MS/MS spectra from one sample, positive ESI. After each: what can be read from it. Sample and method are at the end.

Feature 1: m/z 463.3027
- strong (> 33 %): 119.0849 [C9H11+], 121.1015, 123.1159 [C9H15+], 133.1028, 135.1131, 137.1340, 147.0802 [C10H11O+], 147.1176, 149.0948, 149.1304, 157.0997, 159.1169 [C12H15+], 161.0969 [C11H13O+], 161.1329 [C12H17+], 173.1331 [C13H17+], 175.1129, 175.1500, 179.1046, 185.1317 [C14H17+], 187.1453, 189.1281 [C13H17O+], 197.1340, 199.1477 [C15H19+], 201.1302, 205.1250, 211.1477 [C16H19+], 231.1387 [C15H19O2+], 461.2154
Best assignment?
Tentative composition C27H43O6+. A better scan would help confirm this. (p = 0.79). tR 4.4 min.

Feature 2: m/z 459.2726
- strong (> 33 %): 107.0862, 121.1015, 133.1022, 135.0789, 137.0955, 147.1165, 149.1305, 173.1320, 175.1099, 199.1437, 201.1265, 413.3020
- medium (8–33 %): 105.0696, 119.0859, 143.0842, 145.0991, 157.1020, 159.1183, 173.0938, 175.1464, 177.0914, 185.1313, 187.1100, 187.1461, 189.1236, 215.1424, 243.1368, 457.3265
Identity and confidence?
Tentative composition C27H39O6+. tR 4.3 min.

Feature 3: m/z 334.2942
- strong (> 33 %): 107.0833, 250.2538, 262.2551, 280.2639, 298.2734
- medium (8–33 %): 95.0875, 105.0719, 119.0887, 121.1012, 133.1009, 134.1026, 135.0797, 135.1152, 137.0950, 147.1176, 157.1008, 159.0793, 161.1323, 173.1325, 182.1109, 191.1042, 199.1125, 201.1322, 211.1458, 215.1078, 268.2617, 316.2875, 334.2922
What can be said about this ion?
Tentative composition C18H40NO4+. tR 4.2 min.

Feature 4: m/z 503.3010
- strong (> 33 %): 95.0859 [C7H11+], 121.1009, 189.0911 [C12H13O2+], 189.1632 [C14H21+], 203.1064 [C13H15O2+], 203.1785 [C15H23+], 229.1226 [C15H17O2+], 235.1698 [C15H23O2+], 439.2846 [C28H39O4+ (loss of CH2O2 + H2O)], 501.3206
- medium (8–33 %): 107.0847 [C8H11+], 109.1024, 119.0856 [C9H11+], 133.1005, 135.1156, 147.1160, 149.1311, 159.1152, 161.0952 [C11H13O+], 161.1314 [C12H17+], 163.1476 [C12H19+], 173.1309, 175.1120 [C12H15O+], 175.1474 [C13H19+], 187.1483 [C14H19+], 297.1847 [C20H25O2+], 483.3128, 485.3222
Identity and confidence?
Tentative composition C29H43O7+. A better scan would help confirm this. (p = 0.84). tR 4.9 min.

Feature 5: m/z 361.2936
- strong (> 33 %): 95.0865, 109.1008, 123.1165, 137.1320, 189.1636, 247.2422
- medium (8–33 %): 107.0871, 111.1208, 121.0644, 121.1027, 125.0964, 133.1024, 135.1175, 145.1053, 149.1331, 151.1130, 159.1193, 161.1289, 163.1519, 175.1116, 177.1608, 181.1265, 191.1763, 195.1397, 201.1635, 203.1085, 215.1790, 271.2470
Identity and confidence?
Tentative composition C20H41O5+. Another ion of the same compound would help confirm this. tR 4.6 min.

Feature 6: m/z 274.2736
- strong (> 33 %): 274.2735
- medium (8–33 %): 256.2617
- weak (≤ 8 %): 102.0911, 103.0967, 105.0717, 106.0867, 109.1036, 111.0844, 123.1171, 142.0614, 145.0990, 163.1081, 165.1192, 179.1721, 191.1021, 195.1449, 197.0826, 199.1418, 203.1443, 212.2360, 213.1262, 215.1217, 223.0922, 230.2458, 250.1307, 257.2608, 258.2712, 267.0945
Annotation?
Composition C16H36NO2+; not identified further. A better scan would help confirm this. tR 4.9 min.

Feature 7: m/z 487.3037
- strong (> 33 %): 95.0844, 107.0852 [C8H11+], 121.1010, 133.0989, 135.0810 [C9H11O+], 145.1016, 159.1162 [C12H15+], 161.0959 [C11H13O+], 161.1312, 171.1155, 173.0957 [C12H13O+], 173.1314 [C13H17+], 175.1102, 185.1323 [C14H17+], 187.1126, 187.1482 [C14H19+], 189.1266 [C13H17O+], 197.1298, 199.1474 [C15H19+], 201.1282 [C14H17O+], 211.1486 [C16H19+], 215.1426 [C15H19O+], 231.1384 [C15H19O2+], 233.1535 [C15H21O2+], 453.3330, 469.2872, 471.3068, 487.3045 [precursor]
Which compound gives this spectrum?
Tentative composition C29H43O6+. (p = 0.61). tR 4.3 min.

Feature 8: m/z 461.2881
- strong (> 33 %): 107.0852 [C8H11+], 109.1010 [C8H13+], 119.0844, 133.1000, 135.1170, 145.1014, 147.1160, 159.1160 [C12H15+], 161.1316 [C12H17+], 171.1169 [C13H15+], 173.1331 [C13H17+], 175.1098, 175.1490, 177.1269 [C12H17O+], 185.1332 [C14H17+], 187.1087, 187.1482 [C14H19+], 189.1276 [C13H17O+], 189.1635 [C14H21+], 191.1079, 201.1651, 205.1223 [C13H17O2+], 215.1427 [C15H19O+], 271.2403, 297.1826, 413.2998, 419.2775 [C25H39O5+ (loss of C2H2O)], 443.2682
What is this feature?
Tentative composition C27H41O6+. (p = 0.67). tR 4.5 min.

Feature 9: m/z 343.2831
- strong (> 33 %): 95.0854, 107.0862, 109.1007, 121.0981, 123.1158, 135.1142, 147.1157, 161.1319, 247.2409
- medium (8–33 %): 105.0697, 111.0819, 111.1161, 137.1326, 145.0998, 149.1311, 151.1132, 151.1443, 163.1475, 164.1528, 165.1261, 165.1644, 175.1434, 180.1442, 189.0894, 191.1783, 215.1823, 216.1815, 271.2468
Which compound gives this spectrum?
Tentative composition C20H39O4+. tR 4.5 min.

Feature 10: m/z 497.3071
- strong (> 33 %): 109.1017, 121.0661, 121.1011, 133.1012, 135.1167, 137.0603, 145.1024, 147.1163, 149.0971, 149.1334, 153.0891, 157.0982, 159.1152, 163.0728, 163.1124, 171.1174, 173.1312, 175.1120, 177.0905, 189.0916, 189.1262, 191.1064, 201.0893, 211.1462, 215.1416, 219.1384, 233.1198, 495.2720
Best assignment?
Tentative composition C27H45O8+. Another ion of the same compound would help confirm this. tR 4.5 min.

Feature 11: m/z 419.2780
- strong (> 33 %): 95.0855 [C7H11+], 105.0697 [C8H9+], 107.0861 [C8H11+], 109.1007 [C8H13+], 121.1013, 133.1004, 135.1176, 147.1163, 149.1319 [C11H17+], 157.1022, 161.0956 [C11H13O+], 161.1335, 163.1106 [C11H15O+], 167.1058 [C10H15O2+], 173.0964 [C12H13O+], 173.1313, 177.1243, 183.1167 [C14H15+], 185.1324 [C14H17+], 189.1284, 195.0611, 199.1468, 203.1062 [C13H15O2+], 217.1209, 217.1596 [C15H21O+], 221.1172 [C13H17O3+], 345.2739, 355.2631 [C24H35O2+ (loss of CH2O2 + H2O)]
Identity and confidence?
Tentative composition C25H39O5+. (p = 0.90). tR 4.5 min.

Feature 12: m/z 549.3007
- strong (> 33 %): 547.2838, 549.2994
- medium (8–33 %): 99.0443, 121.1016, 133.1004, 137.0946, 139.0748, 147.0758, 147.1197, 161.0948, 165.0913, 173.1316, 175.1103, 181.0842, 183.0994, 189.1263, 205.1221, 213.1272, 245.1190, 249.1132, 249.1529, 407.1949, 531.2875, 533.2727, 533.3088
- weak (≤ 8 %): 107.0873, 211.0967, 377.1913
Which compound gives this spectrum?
Low-mass fragments fit 173.1316 C13H17+, 165.0913 C10H13O2+, 147.0758 C5H11N2O3+, 99.0443 C5H7O2+. Formula: undetermined. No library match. tR 4.2 min.

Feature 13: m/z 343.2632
- strong (> 33 %): 109.1000, 145.1016, 157.1014 [C12H13+], 159.1167 [C12H15+], 175.1117 [C12H15O+], 203.1070 [C13H15O2+], 231.1373 [C15H19O2+]
- medium (8–33 %): 95.0859 [C7H11+], 105.0706 [C8H9+], 107.0835, 121.0984, 131.0841, 135.1146, 137.1335, 143.0869, 146.1035, 147.1152, 151.1469, 161.1321 [C12H17+], 171.1161 [C13H15+], 173.1329 [C13H17+], 177.0915 [C11H13O2+], 185.0926, 185.1314 [C14H17+], 189.0895, 204.1103, 205.1196, 213.1260
What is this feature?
Tentative composition C23H35O2+. A better scan would help confirm this. (p = 0.77). tR 4.5 min.

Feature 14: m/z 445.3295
- strong (> 33 %): 131.0860 [C10H11+], 133.0996, 137.1319 [C10H17+], 145.1005, 159.1158 [C12H15+], 161.1323 [C12H17+], 173.1321 [C13H17+], 177.0909 [C11H13O2+], 185.1307, 187.1471 [C14H19+]
- medium (8–33 %): 107.0871, 109.1032, 119.0848 [C9H11+], 132.0883, 135.1156, 149.0954 [C10H13O+], 157.0999, 161.0963 [C11H13O+], 175.1123 [C12H15O+], 177.1254, 193.1239, 195.1169 [C15H15+], 199.1472 [C15H19+], 215.1439 [C15H19O+], 217.1236, 229.1594 [C16H21O+], 243.1387 [C16H19O2+], 271.2401
Which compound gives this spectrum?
Tentative composition C28H45O4+. (p = 0.81). tR 4.5 min.

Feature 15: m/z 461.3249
- strong (> 33 %): 95.0860 [C7H11+], 107.0868, 109.1017 [C8H13+], 121.1006, 133.1015, 135.1170, 137.1322 [C10H17+], 145.1008, 147.1166, 149.1314 [C11H17+], 159.1168 [C12H15+], 161.1331 [C12H17+], 163.1478 [C12H19+], 173.1319 [C13H17+], 177.0902 [C11H13O2+], 185.1339, 187.1476 [C14H19+], 189.1624, 191.1424 [C13H19O+], 197.1326 [C15H17+], 199.1468, 201.1637 [C15H21+], 203.1398, 225.1633 [C17H21+], 229.1568
- medium (8–33 %): 175.1098, 175.1478 [C13H19+], 187.1112 [C13H15O+]
Which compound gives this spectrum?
Tentative composition C28H45O5+. A better scan would help confirm this. (p = 0.82). tR 4.8 min.

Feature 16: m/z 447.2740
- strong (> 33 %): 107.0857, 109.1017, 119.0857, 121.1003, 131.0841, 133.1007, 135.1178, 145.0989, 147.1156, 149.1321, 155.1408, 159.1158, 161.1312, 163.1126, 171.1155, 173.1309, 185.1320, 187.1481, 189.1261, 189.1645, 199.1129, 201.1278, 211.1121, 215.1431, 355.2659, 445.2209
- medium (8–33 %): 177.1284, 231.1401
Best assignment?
Tentative composition C26H39O6+. A better scan would help confirm this. tR 4.4 min.

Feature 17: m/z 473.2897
- strong (> 33 %): 107.0858 [C8H11+], 109.1025, 119.0856 [C9H11+], 133.1002, 135.1165, 145.1026, 147.1167, 157.1024, 159.1180, 161.1329 [C12H17+], 163.1145, 165.0889, 171.1175 [C13H15+], 173.1335, 175.1136, 175.1488 [C13H19+], 179.1071 [C11H15O2+], 187.1130, 187.1478 [C14H19+], 189.1259, 199.1486 [C15H19+], 201.1269 [C14H17O+], 203.1405, 217.1581 [C15H21O+], 225.1266 [C16H17O+], 427.2828 [C27H39O4+ (loss of CH2O2)], 455.3134, 473.2908 [precursor]
What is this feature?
Tentative composition C28H41O6+. (p = 0.83). tR 4.5 min.

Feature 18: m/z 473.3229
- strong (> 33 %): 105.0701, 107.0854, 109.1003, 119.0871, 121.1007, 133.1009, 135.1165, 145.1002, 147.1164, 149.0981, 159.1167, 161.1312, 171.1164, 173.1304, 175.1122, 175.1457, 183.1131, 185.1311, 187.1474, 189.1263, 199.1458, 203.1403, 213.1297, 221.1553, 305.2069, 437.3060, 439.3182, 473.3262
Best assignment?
Tentative composition C29H45O5+. A better scan would help confirm this. tR 4.2 min.

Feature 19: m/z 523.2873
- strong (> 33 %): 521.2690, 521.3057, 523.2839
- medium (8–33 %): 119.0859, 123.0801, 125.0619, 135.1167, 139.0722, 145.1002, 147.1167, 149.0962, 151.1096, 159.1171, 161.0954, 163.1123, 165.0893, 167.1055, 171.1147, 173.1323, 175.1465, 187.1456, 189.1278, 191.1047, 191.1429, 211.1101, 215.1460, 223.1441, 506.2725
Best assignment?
Low-mass fragments fit 173.1323 C13H17+, 163.1123 C11H15O+, 159.1171 C12H15+, 149.0962 C10H13O+, 119.0859 C9H11+. Formula: undetermined. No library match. tR 4.2 min.

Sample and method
Species: Atta texana
Instrument: maXis
Sample: setting: fungus garden layer C; material: fungus garden; extract: dichloromethane-methanol (2:1); method: C18 reversed phase LC, maXis Q-TOF, ESI positive
Data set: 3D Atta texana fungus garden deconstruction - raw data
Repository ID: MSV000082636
